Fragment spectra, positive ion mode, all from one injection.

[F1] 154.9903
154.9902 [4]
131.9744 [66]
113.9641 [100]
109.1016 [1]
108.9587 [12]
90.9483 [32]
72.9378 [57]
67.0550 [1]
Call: Reads as inorganic or metal-containing ion. Retention 208 s.

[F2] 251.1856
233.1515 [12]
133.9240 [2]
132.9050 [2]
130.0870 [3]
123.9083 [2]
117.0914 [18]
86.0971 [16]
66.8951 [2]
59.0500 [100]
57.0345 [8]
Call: Fragments with one fitting formula: 117.0914 C6H13O2+, 86.0971 C5H12N+, 59.0500 C3H7O+. Often a marker: 86.0971 (leucine or isoleucine immonium); isomers are possible. No confident formula. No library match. Retention 179 s.

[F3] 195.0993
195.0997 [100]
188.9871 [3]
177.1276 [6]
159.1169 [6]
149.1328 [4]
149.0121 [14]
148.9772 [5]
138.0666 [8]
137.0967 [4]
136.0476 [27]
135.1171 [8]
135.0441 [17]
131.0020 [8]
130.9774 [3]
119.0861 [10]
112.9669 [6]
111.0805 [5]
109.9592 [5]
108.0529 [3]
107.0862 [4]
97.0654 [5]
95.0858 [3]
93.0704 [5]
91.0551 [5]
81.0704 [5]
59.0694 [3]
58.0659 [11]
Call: Fragments with one fitting formula: 138.0666 C6H8N3O+, 97.0654 C6H9O+, 95.0858 C7H11+, 81.0704 C6H9+, 58.0659 C3H8N+. No confident formula. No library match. Retention 194 s.

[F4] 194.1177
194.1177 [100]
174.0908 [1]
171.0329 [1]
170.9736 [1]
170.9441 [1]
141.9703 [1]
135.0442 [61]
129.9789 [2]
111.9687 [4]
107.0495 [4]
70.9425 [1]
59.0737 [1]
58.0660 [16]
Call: Tentatively (4-carboxyphenyl)methyl-trimethylazanium, C[N+](C)(C)Cc1ccc(C(=O)O)cc1 (C11H16NO2, [M]+). Retention 210 s.
Assigned peaks: 194.1177 C11H16NO2+ (precursor); 135.0442 C8H7O2+; 107.0495 C7H7O+; 58.0660 C3H8N+
Possible structures for C11H16NO2 [M]+ (probability): (4-carboxyphenyl)methyl-trimethylazanium, C[N+](C)(C)Cc1ccc(C(=O)O)cc1, p=58%; (3-carboxyphenyl)methyl-trimethylazanium, C[N+](C)(C)Cc1cccc(C(=O)O)c1, p=6%; other, p=36%

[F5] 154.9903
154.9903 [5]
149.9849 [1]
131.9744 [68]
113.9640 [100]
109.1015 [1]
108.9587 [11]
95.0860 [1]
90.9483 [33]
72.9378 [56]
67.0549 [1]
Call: Reads as inorganic or metal-containing ion. Retention 249 s.

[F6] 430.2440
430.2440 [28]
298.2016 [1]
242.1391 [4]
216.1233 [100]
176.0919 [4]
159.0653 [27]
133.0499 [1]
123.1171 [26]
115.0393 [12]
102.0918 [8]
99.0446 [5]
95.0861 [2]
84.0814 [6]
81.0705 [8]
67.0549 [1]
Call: Likely COC(=O)CCC(=O)OCCN1C(C)(C)CC(OC(=O)CCC(=O)OC)CC1(C)C (C21H35NO8, [M+H]+). Retention 190 s.
Assigned peaks: 430.2440 C21H36NO8+ (precursor); 242.1391 C12H20NO4+; 216.1233 C10H18NO4+; 176.0919 C7H14NO4+; 159.0653 C7H11O4+ from *CCOC(=O)CCC(=O)OC; 123.1171 C9H15+; 115.0393 C5H7O3+ from *C(=O)CCC(=O)OC; 102.0918 C5H12NO+; 99.0446 C5H7O2+; 84.0814 C5H10N+ tetrahydropyridinium (piperidine type); 81.0705 C6H9+
Possible structures for C21H35NO8 [M+H]+ (probability): COC(=O)CCC(=O)OCCN1C(C)(C)CC(OC(=O)CCC(=O)OC)CC1(C)C, p=78%; other, p=22%

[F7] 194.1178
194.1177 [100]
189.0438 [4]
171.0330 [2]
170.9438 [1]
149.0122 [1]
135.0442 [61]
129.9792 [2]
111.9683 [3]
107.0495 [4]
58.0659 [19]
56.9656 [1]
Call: Tentatively (4-carboxyphenyl)methyl-trimethylazanium, C[N+](C)(C)Cc1ccc(C(=O)O)cc1 (C11H16NO2, [M]+). Retention 251 s.
Assigned peaks: 194.1177 C11H16NO2+ (precursor); 135.0442 C8H7O2+; 107.0495 C7H7O+; 58.0659 C3H8N+
Possible structures for C11H16NO2 [M]+ (probability): (4-carboxyphenyl)methyl-trimethylazanium, C[N+](C)(C)Cc1ccc(C(=O)O)cc1, p=58%; (3-carboxyphenyl)methyl-trimethylazanium, C[N+](C)(C)Cc1cccc(C(=O)O)c1, p=6%; other, p=36%

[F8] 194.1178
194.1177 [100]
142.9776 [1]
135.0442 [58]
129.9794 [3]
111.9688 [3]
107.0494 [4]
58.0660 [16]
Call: Tentatively (4-carboxyphenyl)methyl-trimethylazanium, C[N+](C)(C)Cc1ccc(C(=O)O)cc1 (C11H16NO2, [M]+). Retention 190 s.
Assigned peaks: 194.1177 C11H16NO2+ (precursor); 135.0442 C8H7O2+; 107.0494 C7H7O+; 58.0660 C3H8N+
Possible structures for C11H16NO2 [M]+ (probability): (4-carboxyphenyl)methyl-trimethylazanium, C[N+](C)(C)Cc1ccc(C(=O)O)cc1, p=58%; (3-carboxyphenyl)methyl-trimethylazanium, C[N+](C)(C)Cc1cccc(C(=O)O)c1, p=6%; other, p=36%

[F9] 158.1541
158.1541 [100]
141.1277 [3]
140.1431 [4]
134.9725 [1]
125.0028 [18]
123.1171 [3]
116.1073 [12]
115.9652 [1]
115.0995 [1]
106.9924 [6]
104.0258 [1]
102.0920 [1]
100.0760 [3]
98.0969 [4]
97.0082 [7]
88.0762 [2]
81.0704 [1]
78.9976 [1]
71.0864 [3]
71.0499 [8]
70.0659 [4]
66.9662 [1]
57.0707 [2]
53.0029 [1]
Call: Ion C9H20NO+, likely [M+H]+ of C9H19NO; structure open. Retention 232 s.
Assigned peaks: 158.1541 C9H20NO+ (precursor); 141.1277 C9H17O+; 140.1431 C9H18N+; 123.1171 C9H15+; 116.1073 C6H14NO+; 102.0920 C5H12NO+; 100.0760 C5H10NO+; 98.0969 C6H12N+; 88.0762 C4H10NO+; 81.0704 C6H9+; 71.0864 C5H11+; 71.0499 C4H7O+; 70.0659 C4H8N+; 57.0707 C4H9+

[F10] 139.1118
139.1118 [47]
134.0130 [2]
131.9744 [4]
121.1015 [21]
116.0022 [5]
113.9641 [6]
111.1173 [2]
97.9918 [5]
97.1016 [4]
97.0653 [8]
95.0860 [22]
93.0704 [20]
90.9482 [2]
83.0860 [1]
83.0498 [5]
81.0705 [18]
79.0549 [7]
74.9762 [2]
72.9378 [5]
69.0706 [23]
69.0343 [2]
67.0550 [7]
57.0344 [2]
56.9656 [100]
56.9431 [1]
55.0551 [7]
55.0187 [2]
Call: Composition C9H15O+; not identified further. Retention 225 s.
Assigned peaks: 139.1118 C9H15O+ (precursor); 121.1015 C9H13+; 97.0653 C6H9O+; 95.0860 C7H11+; 93.0704 C7H9+; 83.0498 C5H7O+; 81.0705 C6H9+; 79.0549 C6H7+; 69.0706 C5H9+; 67.0550 C5H7+; 55.0551 C4H7+
Possible structures (probability): Trans,cis-2,6-Nonadienal, CCC=CCCC=CC=O as [M+H]+, p=10%; 4-Hydroxynonenal, CCCCCC(O)C=CC=O as [M+H-H2O]+, p=5%; 2-prop-2-enylcyclohexan-1-one, C=CCC1CCCCC1=O as [M+H]+, p=3%; other, p=82%

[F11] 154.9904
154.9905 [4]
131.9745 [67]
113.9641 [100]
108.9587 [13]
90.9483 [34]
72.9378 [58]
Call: Reads as inorganic or metal-containing ion. Retention 187 s.

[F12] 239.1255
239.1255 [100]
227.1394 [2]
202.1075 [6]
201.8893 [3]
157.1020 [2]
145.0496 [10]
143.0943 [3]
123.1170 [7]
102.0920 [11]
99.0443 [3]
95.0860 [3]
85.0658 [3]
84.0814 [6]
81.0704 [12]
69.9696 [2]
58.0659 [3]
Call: Fragments with one fitting formula: 123.1170 C9H15+, 102.0920 C5H12NO+, 99.0443 C5H7O2+, 95.0860 C7H11+, 84.0814 C5H10N+, 81.0704 C6H9+, 58.0659 C3H8N+. Often a marker: 84.0814 (lysine or pipecolate immonium); isomers are possible. No confident formula. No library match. Retention 236 s.

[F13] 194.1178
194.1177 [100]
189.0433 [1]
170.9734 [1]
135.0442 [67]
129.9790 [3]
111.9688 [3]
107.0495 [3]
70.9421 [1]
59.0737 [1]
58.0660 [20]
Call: Tentatively (4-carboxyphenyl)methyl-trimethylazanium, C[N+](C)(C)Cc1ccc(C(=O)O)cc1 (C11H16NO2, [M]+). Retention 231 s.
Assigned peaks: 194.1177 C11H16NO2+ (precursor); 135.0442 C8H7O2+; 107.0495 C7H7O+; 58.0660 C3H8N+
Possible structures for C11H16NO2 [M]+ (probability): (4-carboxyphenyl)methyl-trimethylazanium, C[N+](C)(C)Cc1ccc(C(=O)O)cc1, p=58%; (3-carboxyphenyl)methyl-trimethylazanium, C[N+](C)(C)Cc1cccc(C(=O)O)c1, p=6%; other, p=36%

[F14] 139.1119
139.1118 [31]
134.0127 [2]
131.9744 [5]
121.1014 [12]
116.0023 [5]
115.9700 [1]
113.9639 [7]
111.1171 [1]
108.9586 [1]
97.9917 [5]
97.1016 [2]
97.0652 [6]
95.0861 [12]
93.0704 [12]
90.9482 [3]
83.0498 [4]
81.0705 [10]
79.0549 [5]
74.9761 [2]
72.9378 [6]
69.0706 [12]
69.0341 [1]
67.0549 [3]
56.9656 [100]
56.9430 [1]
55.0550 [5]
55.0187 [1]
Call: Composition C9H15O+; not identified further. Some main peaks are unassigned, so the spectrum may be mixed. Retention 203 s.

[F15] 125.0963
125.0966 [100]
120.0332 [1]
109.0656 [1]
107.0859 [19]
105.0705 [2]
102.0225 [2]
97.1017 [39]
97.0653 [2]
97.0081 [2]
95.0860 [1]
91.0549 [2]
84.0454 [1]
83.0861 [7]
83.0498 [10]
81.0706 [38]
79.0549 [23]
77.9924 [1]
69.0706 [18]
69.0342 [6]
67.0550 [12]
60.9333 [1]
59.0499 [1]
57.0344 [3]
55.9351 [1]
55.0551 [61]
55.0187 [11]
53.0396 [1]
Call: Ion C8H13O+, likely [M+H]+ of C8H12O; structure open. Retention 198 s.
Assigned peaks: 125.0966 C8H13O+ (precursor); 107.0859 C8H11+; 97.1017 C7H13+; 91.0549 C7H7+; 83.0861 C6H11+; 83.0498 C5H7O+; 81.0706 C6H9+; 79.0549 C6H7+; 69.0706 C5H9+; 69.0342 C4H5O+; 67.0550 C5H7+; 57.0344 C3H5O+; 55.0551 C4H7+; 55.0187 C3H3O+

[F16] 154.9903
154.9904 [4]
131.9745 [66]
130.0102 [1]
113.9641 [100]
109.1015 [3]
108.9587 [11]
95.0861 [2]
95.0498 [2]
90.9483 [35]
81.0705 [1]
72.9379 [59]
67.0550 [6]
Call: Reads as inorganic or metal-containing ion. Retention 228 s.

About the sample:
Organism: Homo sapiens
Mass spectrometer: Q Exactive
Clinical group: Alzheimer's disease or chronic illness
Extract: methanol-water (4:1)
Method: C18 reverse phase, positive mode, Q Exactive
Material: cerebrospinal fluid
Study: Metabolomic analysis of Alzheimers Disease
Tags: Alzheimer's, Plasma, CSF
MassIVE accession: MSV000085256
